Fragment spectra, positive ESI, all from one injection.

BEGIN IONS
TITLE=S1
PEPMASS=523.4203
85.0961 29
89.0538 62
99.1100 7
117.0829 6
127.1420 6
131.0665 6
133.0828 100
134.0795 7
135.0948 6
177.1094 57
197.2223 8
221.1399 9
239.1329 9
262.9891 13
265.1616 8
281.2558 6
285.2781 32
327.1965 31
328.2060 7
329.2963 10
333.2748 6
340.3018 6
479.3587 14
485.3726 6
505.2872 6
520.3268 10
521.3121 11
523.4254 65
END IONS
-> Small ions: 134.0795 C5H12NO3+. Eluted at 319 s.

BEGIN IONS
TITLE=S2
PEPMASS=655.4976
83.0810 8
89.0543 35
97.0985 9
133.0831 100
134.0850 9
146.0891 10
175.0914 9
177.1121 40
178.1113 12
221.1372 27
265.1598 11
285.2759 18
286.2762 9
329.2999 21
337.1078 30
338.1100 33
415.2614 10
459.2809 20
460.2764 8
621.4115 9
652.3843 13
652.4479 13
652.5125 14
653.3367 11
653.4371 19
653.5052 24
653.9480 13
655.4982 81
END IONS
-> Ion formula probably C34H71O11+. Some main peaks are unassigned, so the spectrum may be mixed. Eluted at 316 s.

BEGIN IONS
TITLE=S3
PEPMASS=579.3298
162.9764 4
180.9883 38 C4H6O6P+
188.9929 4 C6H6O5P+
198.9986 5 C4H8O7P+
216.9881 7 C7H6O6P+
219.0030 6 C7H8O6P+
234.9994 20
237.0518 19
244.9840 12 C8H6O7P+
262.9950 100
263.9989 8
281.0061 4
291.0622 3
293.1158 12
319.0580 30
320.0626 4
337.0691 6 C12H18O9P+
349.1778 10 C16H30O6P+
375.1213 21
393.1307 19 C16H26O9P+
394.1335 4
449.1942 69 C20H34O9P+
450.1982 16
505.2560 42 C24H42O9P+
506.2605 11
523.2669 24 C24H44O10P+
524.2694 8
579.3295 69 precursor
END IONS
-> Ion formula probably C28H52O10P+. Confidence 0.67. Eluted at 319 s.

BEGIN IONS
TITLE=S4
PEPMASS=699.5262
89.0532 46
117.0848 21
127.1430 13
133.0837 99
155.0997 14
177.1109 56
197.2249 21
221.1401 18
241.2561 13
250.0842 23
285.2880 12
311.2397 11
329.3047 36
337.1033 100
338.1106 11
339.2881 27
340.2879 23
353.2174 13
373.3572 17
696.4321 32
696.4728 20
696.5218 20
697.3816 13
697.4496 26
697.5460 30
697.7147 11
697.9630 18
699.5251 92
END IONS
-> Ion formula probably C36H75O12+. Eluted at 315 s.

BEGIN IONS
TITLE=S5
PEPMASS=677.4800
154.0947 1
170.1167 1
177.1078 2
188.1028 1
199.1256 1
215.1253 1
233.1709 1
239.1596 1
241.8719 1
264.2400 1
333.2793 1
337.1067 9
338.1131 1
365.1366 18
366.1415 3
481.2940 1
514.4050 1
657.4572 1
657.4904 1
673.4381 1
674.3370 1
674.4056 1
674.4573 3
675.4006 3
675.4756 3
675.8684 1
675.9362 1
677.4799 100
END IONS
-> Ion formula probably C34H70NaO11+. Another ion of the same compound would help confirm this. Eluted at 317 s.

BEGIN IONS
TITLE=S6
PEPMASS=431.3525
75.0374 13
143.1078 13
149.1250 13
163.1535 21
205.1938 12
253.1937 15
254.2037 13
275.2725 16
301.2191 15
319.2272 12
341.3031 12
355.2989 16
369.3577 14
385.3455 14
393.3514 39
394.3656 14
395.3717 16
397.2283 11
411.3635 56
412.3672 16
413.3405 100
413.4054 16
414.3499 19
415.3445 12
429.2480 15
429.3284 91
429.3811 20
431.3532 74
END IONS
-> Ion formula probably C28H47O3+. Some main peaks are unassigned, so the spectrum may be mixed. Eluted at 323 s.

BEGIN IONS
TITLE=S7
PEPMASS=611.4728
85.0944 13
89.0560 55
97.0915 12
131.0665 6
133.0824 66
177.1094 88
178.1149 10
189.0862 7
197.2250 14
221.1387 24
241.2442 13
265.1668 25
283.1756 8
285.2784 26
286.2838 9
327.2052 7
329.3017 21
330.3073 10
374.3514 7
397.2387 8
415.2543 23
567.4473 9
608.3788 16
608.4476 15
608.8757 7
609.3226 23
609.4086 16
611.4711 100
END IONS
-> Ion formula probably C32H67O10+. A better scan would help confirm this. Eluted at 317 s.

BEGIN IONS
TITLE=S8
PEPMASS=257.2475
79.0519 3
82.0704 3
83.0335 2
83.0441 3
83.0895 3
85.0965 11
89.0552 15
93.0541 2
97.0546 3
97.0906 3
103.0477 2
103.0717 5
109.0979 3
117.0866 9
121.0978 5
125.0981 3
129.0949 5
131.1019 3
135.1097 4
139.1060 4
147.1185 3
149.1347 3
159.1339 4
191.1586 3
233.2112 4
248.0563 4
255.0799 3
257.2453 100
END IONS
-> Ion formula probably C16H33O2+. Eluted at 327 s.

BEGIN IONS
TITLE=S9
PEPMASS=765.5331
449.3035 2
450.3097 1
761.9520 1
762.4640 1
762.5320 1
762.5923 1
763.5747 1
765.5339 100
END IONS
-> Ion formula probably C42H79NaO8P+. Another ion of the same compound would help confirm this. Eluted at 314 s.

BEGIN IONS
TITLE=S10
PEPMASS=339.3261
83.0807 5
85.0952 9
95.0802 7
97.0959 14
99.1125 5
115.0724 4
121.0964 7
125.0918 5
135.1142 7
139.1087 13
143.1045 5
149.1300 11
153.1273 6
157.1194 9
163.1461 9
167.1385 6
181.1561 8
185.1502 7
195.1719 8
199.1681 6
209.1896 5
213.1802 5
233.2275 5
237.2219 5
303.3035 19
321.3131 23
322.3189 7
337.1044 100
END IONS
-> Ion formula probably C22H43O2+. Some main peaks are unassigned, so the spectrum may be mixed. Eluted at 326 s.

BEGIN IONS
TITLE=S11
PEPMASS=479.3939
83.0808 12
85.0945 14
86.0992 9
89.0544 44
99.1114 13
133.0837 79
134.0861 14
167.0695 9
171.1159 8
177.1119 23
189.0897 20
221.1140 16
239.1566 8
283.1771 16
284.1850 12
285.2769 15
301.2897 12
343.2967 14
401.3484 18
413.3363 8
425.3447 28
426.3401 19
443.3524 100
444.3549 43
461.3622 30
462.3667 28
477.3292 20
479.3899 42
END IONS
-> Ion formula probably C26H55O7+. A better scan would help confirm this. Eluted at 320 s.

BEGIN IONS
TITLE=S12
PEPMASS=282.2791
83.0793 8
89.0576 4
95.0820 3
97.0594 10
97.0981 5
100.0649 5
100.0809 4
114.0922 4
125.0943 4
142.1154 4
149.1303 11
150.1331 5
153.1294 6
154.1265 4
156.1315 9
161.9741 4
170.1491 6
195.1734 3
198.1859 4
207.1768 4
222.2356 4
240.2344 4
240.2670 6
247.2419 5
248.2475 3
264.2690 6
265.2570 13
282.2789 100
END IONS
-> Ion formula probably C18H36NO+. Eluted at 314 s.

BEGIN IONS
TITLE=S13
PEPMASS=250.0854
105.0289 6
157.0233 2
176.0641 3
177.0673 4 C14H9+
182.0950 4
203.0774 4
204.0793 15 C15H10N+
205.0601 2
205.0849 4
206.0963 5 C15H12N+
207.0792 2
232.0738 100 C16H10NO+
233.0771 24
250.0872 29 precursor
END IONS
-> Tentatively 2-Cyano-3,3-diphenylacrylic acid, N#CC(C(=O)O)=C(c1ccccc1)c1ccccc1 (C16H11NO2, [M+H]+). Confidence 0.65. Eluted at 315 s.
Ranked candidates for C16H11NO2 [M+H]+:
  2-Cyano-3,3-diphenylacrylic acid, N#CC(C(=O)O)=C(c1ccccc1)c1ccccc1: 65%
  something else: 35%

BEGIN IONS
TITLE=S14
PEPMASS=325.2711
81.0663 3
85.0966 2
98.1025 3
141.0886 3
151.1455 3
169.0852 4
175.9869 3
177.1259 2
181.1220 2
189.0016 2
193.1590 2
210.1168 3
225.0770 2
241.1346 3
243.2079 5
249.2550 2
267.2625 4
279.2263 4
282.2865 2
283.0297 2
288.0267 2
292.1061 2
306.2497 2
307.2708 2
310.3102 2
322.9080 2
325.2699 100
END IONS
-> Composition C20H37O3+; not identified further. A better scan would help confirm this. Eluted at 322 s.

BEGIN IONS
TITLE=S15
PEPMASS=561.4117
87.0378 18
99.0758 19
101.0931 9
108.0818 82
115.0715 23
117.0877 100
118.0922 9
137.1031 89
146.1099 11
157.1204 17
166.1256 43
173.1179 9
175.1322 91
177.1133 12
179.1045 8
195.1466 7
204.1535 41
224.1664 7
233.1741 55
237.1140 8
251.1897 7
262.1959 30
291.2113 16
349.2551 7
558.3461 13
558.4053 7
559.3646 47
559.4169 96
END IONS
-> Ion formula probably C34H57O6+. A better scan would help confirm this. Some main peaks are unassigned, so the spectrum may be mixed. Eluted at 318 s.

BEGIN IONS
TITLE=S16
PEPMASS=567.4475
85.0943 13
87.0415 9
89.0548 98
99.1146 13
117.0862 15
125.1323 9 C9H17+
127.1436 12
133.0837 94 C6H13O3+
134.0882 11
141.1613 9
161.1159 9 C8H17O3+
177.1098 77 C8H17O4+
215.1614 9 C12H23O3+
221.1382 16 C10H21O5+
239.1427 8 C17H19O+
241.2555 15
265.1975 12 C13H29O5+
285.2802 23 C18H37O2+
286.2791 8
295.2183 9
327.1898 10
329.3046 25 C20H41O3+
371.2299 45
479.3939 11 C26H55O7+
564.6182 8
565.2927 8
565.3558 16
567.4456 100 precursor
END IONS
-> C30H63O9+; most likely C30H62O9 as [M+H]+. No structure assigned. Likely class: Organooxygen compounds. A better scan would help confirm this. Confidence 0.90. Eluted at 318 s.
Ranked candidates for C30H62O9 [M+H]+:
  CCCCCCCCCCCCCCOCCOCCOCCOCCOCCOCCOCCOCCO: 30%
  something else: 70%

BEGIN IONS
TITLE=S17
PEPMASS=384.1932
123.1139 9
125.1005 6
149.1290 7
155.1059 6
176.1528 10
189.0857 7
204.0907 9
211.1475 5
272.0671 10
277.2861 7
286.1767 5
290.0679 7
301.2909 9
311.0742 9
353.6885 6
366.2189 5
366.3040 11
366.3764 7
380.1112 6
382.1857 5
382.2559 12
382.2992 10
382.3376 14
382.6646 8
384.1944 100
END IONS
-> Ion formula probably C24H27NNaO2+. A better scan would help confirm this. Eluted at 315 s.

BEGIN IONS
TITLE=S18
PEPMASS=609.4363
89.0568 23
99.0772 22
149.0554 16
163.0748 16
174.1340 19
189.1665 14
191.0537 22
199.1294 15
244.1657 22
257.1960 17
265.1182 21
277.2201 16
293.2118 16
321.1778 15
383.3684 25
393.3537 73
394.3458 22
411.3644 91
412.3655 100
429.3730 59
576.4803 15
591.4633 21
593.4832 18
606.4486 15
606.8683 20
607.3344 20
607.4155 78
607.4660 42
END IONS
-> Ion formula probably C35H61O8+. Eluted at 324 s.

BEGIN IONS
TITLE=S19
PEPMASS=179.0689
118.0365 2
133.0602 18
161.0179 2
161.0573 100 C10H9O2+
162.0648 2
179.0676 17 precursor
END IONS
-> [M+H]+ of C10H10O3; a weak lead is 4-Methoxycinnamic acid, COc1ccc(C=CC(=O)O)cc1 or something close to it. A better scan would help confirm this. Confidence 0.54. Eluted at 314 s.
Ranked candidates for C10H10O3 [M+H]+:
  4-Methoxycinnamic acid, COc1ccc(C=CC(=O)O)cc1: 29%
  something else: 71%

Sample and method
Sample origin: Homo sapiens
Acquired on: maXis
Sample: material: skin; clinical group: healthy
Dataset: DrugMetabolism
